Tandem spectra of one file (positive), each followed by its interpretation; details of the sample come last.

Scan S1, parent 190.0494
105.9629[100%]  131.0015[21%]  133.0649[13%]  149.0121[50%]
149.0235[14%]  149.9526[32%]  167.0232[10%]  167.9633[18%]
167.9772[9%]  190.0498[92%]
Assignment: Probably not a sample metabolite as such: calcium adduct ion, CaC4H12N3O3+. Confidence 0.56. Retention 170 s.

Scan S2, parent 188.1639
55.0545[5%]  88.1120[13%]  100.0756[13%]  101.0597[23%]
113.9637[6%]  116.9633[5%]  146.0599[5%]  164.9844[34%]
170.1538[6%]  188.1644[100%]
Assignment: Ion C10H22NO2+, likely [M+H]+ of C10H21NO2; structure open. Confidence 0.99. Retention 171 s.
Fragment ions: 188.1644 C10H22NO2+ precursor | 170.1538 C10H20NO+ (H2O lost) | 101.0597 C5H9O2+ (C5H13N lost) | 100.0756 C5H10NO+ (C5H12O lost) | 88.1120 C5H14N+ (C5H8O2 lost) | 55.0545 C4H7+ (C6H15NO2 lost)
Candidates for C10H21NO2 [M+H]+, with the chance of each: 0.08 5-(pentylamino)pentanoic acid, CCCCCNCCCCC(=O)O | 0.05 5-(3-methylbutylamino)pentanoic acid, CC(C)CCNCCCCC(=O)O | 0.87 not listed

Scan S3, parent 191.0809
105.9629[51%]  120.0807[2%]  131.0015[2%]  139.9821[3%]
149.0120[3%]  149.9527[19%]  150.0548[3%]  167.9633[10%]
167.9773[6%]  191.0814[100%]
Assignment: The ion is C10H11N2O2+. A better scan would help confirm this. Retention 172 s.

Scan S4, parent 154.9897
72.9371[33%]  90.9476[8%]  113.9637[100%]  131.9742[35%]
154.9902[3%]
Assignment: Reads as inorganic or metal-containing ion. Confidence 0.80. Retention 173 s.

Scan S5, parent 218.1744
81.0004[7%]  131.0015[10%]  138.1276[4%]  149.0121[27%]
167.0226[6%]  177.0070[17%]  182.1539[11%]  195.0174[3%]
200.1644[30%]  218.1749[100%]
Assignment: Tentatively 9-(2-hydroxyethylamino)nonanoic acid, O=C(O)CCCCCCCCNCCO (C11H23NO3, [M+H]+). Retention 174 s.

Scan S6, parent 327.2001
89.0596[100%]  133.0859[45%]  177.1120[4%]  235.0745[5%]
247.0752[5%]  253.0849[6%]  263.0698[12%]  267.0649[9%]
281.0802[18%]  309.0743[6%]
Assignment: [M+H]+ of C14H30O8: heptaethylene glycol, OCCOCCOCCOCCOCCOCCOCCO. Class: Organooxygen compounds. A better scan would help confirm this. Confidence 0.92. Retention 174 s.
Fragment ions: 133.0859 C6H13O3+ from *CCOCCOCCO | 89.0596 C4H9O2+ from *CCOCCO
Candidates for C14H30O8 [M+H]+, with the chance of each: 0.92 heptaethylene glycol, OCCOCCOCCOCCOCCOCCOCCO | 0.08 not listed

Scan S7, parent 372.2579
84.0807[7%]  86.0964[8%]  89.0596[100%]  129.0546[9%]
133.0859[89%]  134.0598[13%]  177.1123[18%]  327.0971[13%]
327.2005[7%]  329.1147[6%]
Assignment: Ion C16H38NO8+, likely [M+NH4]+ of C16H34O8; structure open. Class: Organooxygen compounds. Confidence 0.80. Retention 175 s.
Fragment ions: 327.2005 C14H31O8+ (C2H7N lost) | 177.1123 C8H17O4+ (C8H21NO4 lost) | 133.0859 C6H13O3+ | 129.0546 C6H9O3+ | 89.0596 C4H9O2+
Candidates for C16H34O8 [M+NH4]+, with the chance of each: 0.30 CCOCCOCCOCCOCCOCCOCCOCCO | 0.05 CCC(O)COCCOCCOCCOCCOCCOCCO | 0.65 not listed

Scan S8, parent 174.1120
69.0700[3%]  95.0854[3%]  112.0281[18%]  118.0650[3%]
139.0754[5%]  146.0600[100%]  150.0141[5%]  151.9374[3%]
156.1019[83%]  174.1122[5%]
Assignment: Ion C8H16NO3+, likely [M+H]+ of C8H15NO3; structure open. Retention 175 s.

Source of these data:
Organism: Gorilla gorilla
MS platform: Q Exactive
Material: feces
Extract: 50% methanol
Method: LC-MS/MS, Q Exactive, DDA
Project: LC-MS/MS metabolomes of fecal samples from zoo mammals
Tags: Feces
